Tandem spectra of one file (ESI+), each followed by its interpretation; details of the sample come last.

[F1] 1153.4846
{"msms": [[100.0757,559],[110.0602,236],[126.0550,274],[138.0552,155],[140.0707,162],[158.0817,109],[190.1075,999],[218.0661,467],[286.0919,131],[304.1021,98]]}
Fragments with one fitting formula: 158.0817 C7H12NO3+. It comes off at 1.7 min.

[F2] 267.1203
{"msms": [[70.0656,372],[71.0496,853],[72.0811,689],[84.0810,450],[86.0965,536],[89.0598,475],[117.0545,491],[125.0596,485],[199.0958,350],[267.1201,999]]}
Fragments with one fitting formula: 117.0545 C5H9O3+, 89.0598 C4H9O2+, 86.0965 C5H12N+, 84.0810 C5H10N+, 72.0811 C4H10N+, 71.0496 C4H7O+, 70.0656 C4H8N+. Commonly read as 89.0598 (polyethylene glycol unit), 86.0965 (leucine or isoleucine immonium), 84.0810 (lysine or pipecolate immonium), though other structures fit. It comes off at 1.7 min.

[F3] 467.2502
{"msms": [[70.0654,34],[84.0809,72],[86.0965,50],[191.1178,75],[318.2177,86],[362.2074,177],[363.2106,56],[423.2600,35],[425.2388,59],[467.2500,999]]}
Ion formula probably C22H35N4O7+. It comes off at 1.7 min.
Annotated peaks: m/z 467.2500 C22H35N4O7+ precursor | m/z 425.2388 C20H33N4O6+ (loss of C2H2O) | m/z 423.2600 C21H35N4O5+ (loss of CO2) | m/z 362.2074 C19H28N3O4+ | m/z 318.2177 C18H28N3O2+ | m/z 191.1178 C11H15N2O+ | m/z 86.0965 C5H12N+ | m/z 84.0809 C5H10N+ | m/z 70.0654 C4H8N+
Chance of each structure for C22H34N4O7 [M+H]+: CC(=O)NC(CCCCN=c1ccn(CCCCC(NC(C)=O)C(=O)O)c(C)c1O)C(=O)O (0.11) | something else (0.89)

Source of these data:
Organism or sample type: Mus musculus
MS platform: Q Exactive
Preparation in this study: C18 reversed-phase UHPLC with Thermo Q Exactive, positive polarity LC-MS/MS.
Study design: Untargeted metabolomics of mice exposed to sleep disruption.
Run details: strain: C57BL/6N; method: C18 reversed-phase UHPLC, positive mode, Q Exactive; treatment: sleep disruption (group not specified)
Dataset: ONR MouseStudy
Keywords: Sleep disruption
